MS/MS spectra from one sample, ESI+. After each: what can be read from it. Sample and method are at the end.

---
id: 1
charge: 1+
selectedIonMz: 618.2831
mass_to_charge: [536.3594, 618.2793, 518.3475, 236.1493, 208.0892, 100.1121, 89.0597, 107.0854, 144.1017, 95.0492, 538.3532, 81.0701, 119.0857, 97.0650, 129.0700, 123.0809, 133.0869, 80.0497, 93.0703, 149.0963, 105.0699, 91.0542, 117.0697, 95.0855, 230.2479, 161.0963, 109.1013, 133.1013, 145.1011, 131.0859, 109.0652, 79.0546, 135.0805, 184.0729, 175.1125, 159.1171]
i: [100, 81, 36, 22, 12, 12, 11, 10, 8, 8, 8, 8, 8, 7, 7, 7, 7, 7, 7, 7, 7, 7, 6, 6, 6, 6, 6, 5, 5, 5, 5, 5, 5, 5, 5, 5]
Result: Low-mass fragments fit 149.0963 C10H13O+, 145.1011 C11H13+, 144.1017 C7H14NO2+, 133.1013 C10H13+, 131.0859 C10H11+, 129.0700 C10H9+, 123.0809 C8H11O+, 119.0857 C9H11+, 117.0697 C9H9+, 109.1013 C8H13+, 109.0652 C7H9O+, 107.0854 C8H11+, 105.0699 C8H9+, 100.1121 C6H14N+, 97.0650 C6H9O+, 95.0855 C7H11+, 95.0492 C6H7O+, 93.0703 C7H9+, 91.0542 C7H7+, 89.0597 C4H9O2+, 81.0701 C6H9+, 80.0497 C5H6N+, 79.0546 C6H7+. No formula scored well. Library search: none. It comes off at 8.8 min.

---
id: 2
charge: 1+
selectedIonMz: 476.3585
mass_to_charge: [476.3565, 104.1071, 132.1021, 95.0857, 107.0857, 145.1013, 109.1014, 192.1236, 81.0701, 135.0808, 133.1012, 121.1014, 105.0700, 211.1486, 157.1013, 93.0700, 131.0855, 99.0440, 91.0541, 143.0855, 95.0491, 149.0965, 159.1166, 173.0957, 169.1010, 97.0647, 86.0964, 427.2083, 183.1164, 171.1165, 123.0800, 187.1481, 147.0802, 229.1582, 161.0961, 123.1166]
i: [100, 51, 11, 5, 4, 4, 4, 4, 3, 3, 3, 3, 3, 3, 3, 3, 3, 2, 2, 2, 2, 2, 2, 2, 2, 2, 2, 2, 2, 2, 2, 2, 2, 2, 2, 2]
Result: Ion formula probably C25H50NO7+. It comes off at 9.7 min.
Structure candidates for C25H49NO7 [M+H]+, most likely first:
- CCCCCCCCCCCCCCC(=O)OCC(O)COC(OCC[N+](C)(C)C)C(=O)[O-], p=27%
- none of these, p=73%
Peaks:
- 81.0701 C6H9+
- 91.0541 C7H7+
- 93.0700 C7H9+
- 95.0491 C6H7O+
- 95.0857 C7H11+
- 99.0440 C5H7O2+
- 104.1071 C5H14NO+
- 105.0700 C8H9+
- 107.0857 C8H11+
- 109.1014 C8H13+
- 121.1014 C9H13+
- 131.0855 C10H11+
- 132.1021 C6H14NO2+
- 133.1012 C10H13+
- 135.0808 C9H11O+
- 143.0855 C11H11+
- 145.1013 C11H13+
- 149.0965 C10H13O+
- 157.1013 C12H13+
- 159.1166 C12H15+
- 192.1236 C8H18NO4+
- 211.1486 C16H19+
- 476.3565 C25H50NO7+ precursor

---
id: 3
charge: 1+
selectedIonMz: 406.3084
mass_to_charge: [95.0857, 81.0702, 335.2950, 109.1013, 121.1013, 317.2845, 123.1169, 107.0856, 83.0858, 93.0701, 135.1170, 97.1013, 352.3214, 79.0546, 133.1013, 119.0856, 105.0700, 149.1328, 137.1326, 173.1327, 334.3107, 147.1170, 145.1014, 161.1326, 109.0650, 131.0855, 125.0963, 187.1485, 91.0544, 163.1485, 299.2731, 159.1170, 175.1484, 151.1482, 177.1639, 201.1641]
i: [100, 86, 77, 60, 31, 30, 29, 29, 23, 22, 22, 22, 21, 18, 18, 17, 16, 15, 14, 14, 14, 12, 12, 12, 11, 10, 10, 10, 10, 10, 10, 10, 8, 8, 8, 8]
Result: Low-mass fragments fit 173.1327 C13H17+, 163.1485 C12H19+, 161.1326 C12H17+, 159.1170 C12H15+, 151.1482 C11H19+, 149.1328 C11H17+, 147.1170 C11H15+, 145.1014 C11H13+, 137.1326 C10H17+, 135.1170 C10H15+, 133.1013 C10H13+, 131.0855 C10H11+, 125.0963 C8H13O+, 123.1169 C9H15+, 121.1013 C9H13+, 119.0856 C9H11+, 109.1013 C8H13+, 109.0650 C7H9O+, 107.0856 C8H11+, 105.0700 C8H9+, 97.1013 C7H13+, 95.0857 C7H11+, 93.0701 C7H9+, 91.0544 C7H7+, 83.0858 C6H11+, 81.0702 C6H9+, 79.0546 C6H7+. Formula candidates: C21H45NO4P+ (96% of fragment height). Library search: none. It comes off at 10.5 min.

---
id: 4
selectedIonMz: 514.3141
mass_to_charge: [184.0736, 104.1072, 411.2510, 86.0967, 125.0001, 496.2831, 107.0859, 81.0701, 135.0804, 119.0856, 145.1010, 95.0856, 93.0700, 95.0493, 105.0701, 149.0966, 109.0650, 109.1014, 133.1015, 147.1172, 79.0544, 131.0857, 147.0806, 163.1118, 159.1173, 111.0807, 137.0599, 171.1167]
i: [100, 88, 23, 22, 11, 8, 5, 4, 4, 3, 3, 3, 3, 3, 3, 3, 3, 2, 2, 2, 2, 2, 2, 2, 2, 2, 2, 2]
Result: Likely formula C23H48NO9P ([M+H]+, ion C23H49NO9P+). Class: Glycerophospholipids. It comes off at 9.3 min.
Structure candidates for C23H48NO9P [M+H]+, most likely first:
- CCCCCCC(O)COC(COC(=O)CCCCCCO)COP(=O)([O-])OCC[N+](C)(C)C (in silico), p=11%
- none of these, p=89%
Peaks:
- 86.0967 C5H12N+
- 104.1072 C5H14NO+
- 107.0859 C8H11+
- 125.0001 C2H6O4P+
- 184.0736 C5H15NO4P+
- 411.2510 C19H40O7P+

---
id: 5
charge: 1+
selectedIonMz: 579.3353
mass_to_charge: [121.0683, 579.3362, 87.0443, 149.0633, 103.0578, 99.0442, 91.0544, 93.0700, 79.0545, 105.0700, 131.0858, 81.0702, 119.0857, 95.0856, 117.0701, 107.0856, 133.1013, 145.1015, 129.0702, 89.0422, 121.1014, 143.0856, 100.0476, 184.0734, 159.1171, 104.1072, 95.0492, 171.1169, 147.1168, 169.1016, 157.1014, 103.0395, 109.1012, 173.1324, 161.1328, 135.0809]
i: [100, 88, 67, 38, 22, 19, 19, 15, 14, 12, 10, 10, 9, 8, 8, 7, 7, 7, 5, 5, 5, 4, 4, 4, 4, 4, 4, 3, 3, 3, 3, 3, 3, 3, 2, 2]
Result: Formula candidates: C32H51O7S+ (100% of fragment height). Top candidate: [M+H]+ of C32H50O7S. If C32H51O7S+: assigned ions: 159.1171 C12H15+, 149.0633 C6H13O2S+, 145.1015 C11H13+, 143.0856 C11H11+, 133.1013 C10H13+, 131.0858 C10H11+, 129.0702 C10H9+, 121.1014 C9H13+, 121.0683 C5H13OS+, 119.0857 C9H11+, 117.0701 C9H9+, 107.0856 C8H11+, 105.0700 C8H9+, 103.0578 C5H11S+, 99.0442 C5H7O2+, 95.0856 C7H11+, 93.0700 C7H9+, 91.0544 C7H7+, 89.0422 C4H9S+, 87.0443 C4H7O2+, 81.0702 C6H9+, 79.0545 C6H7+. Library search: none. It comes off at 9.8 min.

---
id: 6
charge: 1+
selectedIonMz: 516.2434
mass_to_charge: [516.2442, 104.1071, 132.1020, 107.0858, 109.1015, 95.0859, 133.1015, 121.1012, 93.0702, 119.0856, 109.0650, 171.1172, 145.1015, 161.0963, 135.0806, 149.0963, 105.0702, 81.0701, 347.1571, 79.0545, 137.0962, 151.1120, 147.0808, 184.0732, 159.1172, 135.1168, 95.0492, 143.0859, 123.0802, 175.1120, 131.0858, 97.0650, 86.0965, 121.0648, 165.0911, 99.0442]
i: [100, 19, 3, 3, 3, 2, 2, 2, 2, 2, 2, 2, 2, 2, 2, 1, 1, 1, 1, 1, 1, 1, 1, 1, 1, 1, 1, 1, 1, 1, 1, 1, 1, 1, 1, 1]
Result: Low-mass fragments fit 171.1172 C13H15+, 165.0911 C10H13O2+, 159.1172 C12H15+, 151.1120 C10H15O+, 149.0963 C10H13O+, 145.1015 C11H13+, 143.0859 C11H11+, 137.0962 C9H13O+, 135.1168 C10H15+, 135.0806 C9H11O+, 133.1015 C10H13+, 132.1020 C6H14NO2+, 131.0858 C10H11+, 123.0802 C8H11O+, 121.1012 C9H13+, 121.0648 C8H9O+, 119.0856 C9H11+, 109.1015 C8H13+, 109.0650 C7H9O+, 107.0858 C8H11+, 105.0702 C8H9+, 104.1071 C5H14NO+, 99.0442 C5H7O2+, 97.0650 C6H9O+, 95.0859 C7H11+, 95.0492 C6H7O+, 93.0702 C7H9+, 86.0965 C5H12N+, 81.0701 C6H9+, 79.0545 C6H7+. Possible markers: 104.1071 (choline). Formula candidates: C24H38NO11+ (100% of fragment height). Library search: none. It comes off at 10.1 min.

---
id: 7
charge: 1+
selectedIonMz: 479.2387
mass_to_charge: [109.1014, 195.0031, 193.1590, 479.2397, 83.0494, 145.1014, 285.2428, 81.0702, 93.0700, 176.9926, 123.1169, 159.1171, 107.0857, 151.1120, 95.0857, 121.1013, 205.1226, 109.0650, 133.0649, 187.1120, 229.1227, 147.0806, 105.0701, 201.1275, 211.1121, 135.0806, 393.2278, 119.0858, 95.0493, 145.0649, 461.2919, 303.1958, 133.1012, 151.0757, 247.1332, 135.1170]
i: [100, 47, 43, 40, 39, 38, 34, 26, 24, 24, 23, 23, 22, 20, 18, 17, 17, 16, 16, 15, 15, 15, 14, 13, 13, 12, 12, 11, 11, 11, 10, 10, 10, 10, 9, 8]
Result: Probably LPG 14:0, C20H41O9P, as [M+Na]+. This scan alone may not settle the call. It comes off at 10.2 min.
Peaks:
- 81.0702 C6H9+
- 83.0494 C5H7O+
- 93.0700 C7H9+
- 95.0493 C6H7O+
- 95.0857 C7H11+
- 105.0701 C8H9+
- 107.0857 C8H11+
- 109.0650 C7H9O+
- 109.1014 C8H13+
- 119.0858 C9H11+
- 121.1013 C9H13+
- 123.1169 C9H15+
- 133.0649 C9H9O+
- 133.1012 C10H13+
- 135.0806 C9H11O+
- 135.1170 C10H15+
- 145.0649 C10H9O+
- 145.1014 C11H13+
- 147.0806 C10H11O+
- 151.0757 C9H11O2+
- 151.1120 C10H15O+
- 159.1171 C12H15+
- 176.9926 C3H7NaO5P+
- 187.1120 C13H15O+
- 193.1590 C13H21O+
- 195.0031 C3H9NaO6P+
- 201.1275 C14H17O+
- 205.1226 C13H17O2+
- 211.1121 C15H15O+
- 229.1227 C15H17O2+
- 247.1332 C15H19O3+
- 285.2428 C17H33O3+
- 303.1958 C19H27O3+
- 479.2397 C20H41NaO9P+ precursor

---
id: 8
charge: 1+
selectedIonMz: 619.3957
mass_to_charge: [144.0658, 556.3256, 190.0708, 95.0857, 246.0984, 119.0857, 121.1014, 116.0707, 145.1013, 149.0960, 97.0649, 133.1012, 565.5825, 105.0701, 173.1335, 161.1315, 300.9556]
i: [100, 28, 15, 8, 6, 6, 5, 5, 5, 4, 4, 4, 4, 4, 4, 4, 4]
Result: Low-mass fragments fit 144.0658 C6H10NO3+, 121.1014 C9H13+, 119.0857 C9H11+, 95.0857 C7H11+. No formula scored well. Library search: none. It comes off at 10.6 min.

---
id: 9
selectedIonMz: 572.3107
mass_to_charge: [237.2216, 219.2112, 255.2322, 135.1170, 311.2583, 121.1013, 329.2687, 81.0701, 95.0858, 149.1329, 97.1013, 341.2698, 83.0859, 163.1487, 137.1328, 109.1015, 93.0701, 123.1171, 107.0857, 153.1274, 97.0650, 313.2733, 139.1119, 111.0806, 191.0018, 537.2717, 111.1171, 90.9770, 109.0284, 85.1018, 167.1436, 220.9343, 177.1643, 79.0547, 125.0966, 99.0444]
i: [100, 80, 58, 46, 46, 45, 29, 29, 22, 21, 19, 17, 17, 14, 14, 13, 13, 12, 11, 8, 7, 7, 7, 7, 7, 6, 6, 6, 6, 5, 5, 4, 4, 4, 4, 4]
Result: Probably SQMG 16:1, C25H46O11S, as [M+NH4]+. It comes off at 13.0 min.
Peaks:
- 79.0547 C6H7+
- 81.0701 C6H9+
- 83.0859 C6H11+
- 85.1018 C6H13+
- 93.0701 C7H9+
- 95.0858 C7H11+
- 97.0650 C6H9O+
- 97.1013 C7H13+
- 107.0857 C8H11+
- 109.0284 C6H5O2+
- 109.1015 C8H13+
- 111.0806 C7H11O+
- 111.1171 C8H15+
- 121.1013 C9H13+
- 123.1171 C9H15+
- 135.1170 C10H15+
- 137.1328 C10H17+
- 139.1119 C9H15O+
- 149.1329 C11H17+
- 153.1274 C10H17O+
- 163.1487 C12H19+
- 167.1436 C11H19O+
- 177.1643 C13H21+
- 191.0018 C6H7O5S+
- 219.2112 C16H27+
- 237.2216 C16H29O+
- 255.2322 C16H31O2+
- 311.2583 C19H35O3+
- 313.2733 C19H37O3+
- 329.2687 C19H37O4+
- 341.2698 C20H37O4+

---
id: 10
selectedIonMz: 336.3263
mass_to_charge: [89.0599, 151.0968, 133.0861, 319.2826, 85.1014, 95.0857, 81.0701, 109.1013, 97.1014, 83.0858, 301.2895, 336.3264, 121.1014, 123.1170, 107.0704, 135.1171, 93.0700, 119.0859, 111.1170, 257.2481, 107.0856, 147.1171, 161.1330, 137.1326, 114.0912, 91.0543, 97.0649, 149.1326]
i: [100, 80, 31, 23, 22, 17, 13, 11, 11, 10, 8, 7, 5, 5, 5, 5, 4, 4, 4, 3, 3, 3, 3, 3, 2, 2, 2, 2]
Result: Composition C22H42NO+; not identified further. May be an in-source fragment. Much of the strong signal is not assigned to this ion. It comes off at 10.8 min.

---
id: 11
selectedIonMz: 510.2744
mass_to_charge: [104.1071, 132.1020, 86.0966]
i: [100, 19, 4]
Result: Low-mass fragments fit 132.1020 C6H14NO2+, 104.1071 C5H14NO+. Possible markers: 104.1071 (choline). Formula candidates: C23H44NO9S+ (94% of fragment height). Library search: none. It comes off at 9.4 min.

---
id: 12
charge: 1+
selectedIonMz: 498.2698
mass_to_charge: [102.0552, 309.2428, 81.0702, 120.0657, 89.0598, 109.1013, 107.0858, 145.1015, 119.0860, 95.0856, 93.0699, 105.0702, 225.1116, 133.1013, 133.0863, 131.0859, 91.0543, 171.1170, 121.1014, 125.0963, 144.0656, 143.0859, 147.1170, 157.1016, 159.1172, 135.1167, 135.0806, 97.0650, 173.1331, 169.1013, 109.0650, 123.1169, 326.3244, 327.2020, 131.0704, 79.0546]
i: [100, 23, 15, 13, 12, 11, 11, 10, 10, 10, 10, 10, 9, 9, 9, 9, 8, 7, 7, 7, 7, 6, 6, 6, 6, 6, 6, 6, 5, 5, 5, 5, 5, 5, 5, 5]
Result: Ion formula probably C25H40NO9+. It comes off at 10.5 min.
Peaks:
- 79.0546 C6H7+
- 81.0702 C6H9+
- 89.0598 C4H9O2+
- 91.0543 C7H7+
- 93.0699 C7H9+
- 95.0856 C7H11+
- 97.0650 C6H9O+
- 102.0552 C4H8NO2+
- 105.0702 C8H9+
- 107.0858 C8H11+
- 109.0650 C7H9O+
- 109.1013 C8H13+
- 119.0860 C9H11+
- 120.0657 C4H10NO3+
- 121.1014 C9H13+
- 123.1169 C9H15+
- 125.0963 C8H13O+
- 131.0704 C6H11O3+
- 131.0859 C10H11+
- 133.0863 C6H13O3+
- 133.1013 C10H13+
- 135.0806 C9H11O+
- 135.1167 C10H15+
- 143.0859 C11H11+
- 144.0656 C6H10NO3+
- 145.1015 C11H13+
- 147.1170 C11H15+
- 157.1016 C12H13+
- 159.1172 C12H15+
- 169.1013 C13H13+
- 171.1170 C13H15+
- 173.1331 C13H17+
- 225.1116 C12H17O4+
- 309.2428 C19H33O3+
- 327.2020 C14H31O8+

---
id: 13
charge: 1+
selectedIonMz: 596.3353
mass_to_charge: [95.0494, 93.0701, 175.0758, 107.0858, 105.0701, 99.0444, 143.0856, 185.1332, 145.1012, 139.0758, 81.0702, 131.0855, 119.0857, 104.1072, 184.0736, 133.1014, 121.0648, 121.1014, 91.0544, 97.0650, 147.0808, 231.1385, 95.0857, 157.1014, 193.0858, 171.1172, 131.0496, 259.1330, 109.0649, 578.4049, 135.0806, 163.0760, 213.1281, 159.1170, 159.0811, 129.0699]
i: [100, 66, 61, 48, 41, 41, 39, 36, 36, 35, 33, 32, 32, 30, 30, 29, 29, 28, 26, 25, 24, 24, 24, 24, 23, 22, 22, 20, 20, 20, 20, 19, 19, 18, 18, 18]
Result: Formula candidates: C31H51NO8P+ (100% of fragment height). If C31H51NO8P+: fragment formulas: 259.1330 C16H19O3+, 231.1385 C15H19O2+, 213.1281 C15H17O+, 193.0858 C11H13O3+, 185.1332 C14H17+, 184.0736 C5H15NO4P+, 175.0758 C11H11O2+, 171.1172 C13H15+, 163.0760 C10H11O2+, 159.1170 C12H15+, 159.0811 C11H11O+, 157.1014 C12H13+, 147.0808 C10H11O+, 145.1012 C11H13+, 143.0856 C11H11+, 139.0758 C8H11O2+, 135.0806 C9H11O+, 133.1014 C10H13+, 131.0855 C10H11+, 131.0496 C9H7O+, 129.0699 C10H9+, 121.1014 C9H13+, 121.0648 C8H9O+, 119.0857 C9H11+, 109.0649 C7H9O+, 107.0858 C8H11+, 105.0701 C8H9+, 104.1072 C5H14NO+, 99.0444 C5H7O2+, 97.0650 C6H9O+, 95.0857 C7H11+, 95.0494 C6H7O+, 93.0701 C7H9+, 91.0544 C7H7+, 81.0702 C6H9+. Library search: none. It comes off at 8.7 min.

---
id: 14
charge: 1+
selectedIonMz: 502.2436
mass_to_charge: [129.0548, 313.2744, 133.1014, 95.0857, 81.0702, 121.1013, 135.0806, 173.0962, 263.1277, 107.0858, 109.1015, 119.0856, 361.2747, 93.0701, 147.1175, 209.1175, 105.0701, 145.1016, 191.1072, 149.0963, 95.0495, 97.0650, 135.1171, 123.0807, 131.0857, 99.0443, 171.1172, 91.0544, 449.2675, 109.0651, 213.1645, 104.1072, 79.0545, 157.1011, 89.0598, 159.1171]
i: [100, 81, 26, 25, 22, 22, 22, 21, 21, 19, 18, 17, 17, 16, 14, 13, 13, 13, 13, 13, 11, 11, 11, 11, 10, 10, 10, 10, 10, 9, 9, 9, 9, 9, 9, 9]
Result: Tentatively C=CC(=O)OCC(O)COc1ccc(C(C)(C)c2ccc(OCC(O)COC(=O)C=C)cc2)cc1 or a related isomer (C27H32O8, [M+NH4]+). Class: Benzene and substituted derivatives. It comes off at 9.7 min.
Structure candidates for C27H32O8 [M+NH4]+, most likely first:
- C=CC(=O)OCC(O)COc1ccc(C(C)(C)c2ccc(OCC(O)COC(=O)C=C)cc2)cc1, p=18%
- none of these, p=82%
Peaks:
- 79.0545 C6H7+
- 81.0702 C6H9+
- 91.0544 C7H7+
- 93.0701 C7H9+
- 95.0495 C6H7O+
- 95.0857 C7H11+
- 97.0650 C6H9O+
- 99.0443 C5H7O2+
- 105.0701 C8H9+
- 107.0858 C8H11+
- 109.0651 C7H9O+
- 109.1015 C8H13+
- 119.0856 C9H11+
- 121.1013 C9H13+
- 123.0807 C8H11O+
- 129.0548 C6H9O3+
- 131.0857 C10H11+
- 133.1014 C10H13+
- 135.0806 C9H11O+
- 135.1171 C10H15+
- 145.1016 C11H13+
- 147.1175 C11H15+
- 149.0963 C10H13O+
- 157.1011 C12H13+
- 159.1171 C12H15+
- 171.1172 C13H15+
- 173.0962 C12H13O+
- 191.1072 C12H15O2+
- 209.1175 C12H17O3+
- 213.1645 C16H21+
- 263.1277 C15H19O4+

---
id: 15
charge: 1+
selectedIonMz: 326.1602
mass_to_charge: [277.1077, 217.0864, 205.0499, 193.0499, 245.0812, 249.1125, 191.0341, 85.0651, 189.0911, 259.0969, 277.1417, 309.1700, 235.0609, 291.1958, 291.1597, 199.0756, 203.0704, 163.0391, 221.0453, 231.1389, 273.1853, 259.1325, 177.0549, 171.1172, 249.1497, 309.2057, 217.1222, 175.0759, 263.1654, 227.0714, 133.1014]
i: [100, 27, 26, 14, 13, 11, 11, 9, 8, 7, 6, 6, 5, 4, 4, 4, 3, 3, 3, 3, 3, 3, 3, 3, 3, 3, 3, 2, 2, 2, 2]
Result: Ion formula probably C16H24NO6+. It comes off at 8.7 min.
Peaks:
- 85.0651 C5H9O+
- 189.0911 C12H13O2+
- 193.0499 C10H9O4+
- 217.0864 C13H13O3+
- 245.0812 C14H13O4+ (loss of C2H11NO2)
- 249.1125 C14H17O4+ (loss of C2H7NO2)
- 259.0969 C15H15O4+ (loss of CH9NO2)
- 277.1077 C15H17O5+ (loss of CH7NO)

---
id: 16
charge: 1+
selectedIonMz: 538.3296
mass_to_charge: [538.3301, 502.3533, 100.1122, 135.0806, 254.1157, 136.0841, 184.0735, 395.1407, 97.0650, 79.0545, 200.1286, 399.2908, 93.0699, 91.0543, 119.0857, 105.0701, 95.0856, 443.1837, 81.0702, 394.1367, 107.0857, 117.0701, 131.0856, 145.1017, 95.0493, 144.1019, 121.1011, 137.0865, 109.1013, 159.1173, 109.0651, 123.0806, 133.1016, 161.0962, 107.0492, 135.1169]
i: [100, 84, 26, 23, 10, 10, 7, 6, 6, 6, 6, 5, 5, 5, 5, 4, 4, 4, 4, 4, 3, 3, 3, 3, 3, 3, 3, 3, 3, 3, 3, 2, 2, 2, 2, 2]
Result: Ion formula probably C29H49NO6P+. This ion alone may not settle the call. It comes off at 10.0 min.

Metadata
Source given for the study: Ocean Environmental Samples
MS platform: Q Exactive
Method: Q Exactive
Project: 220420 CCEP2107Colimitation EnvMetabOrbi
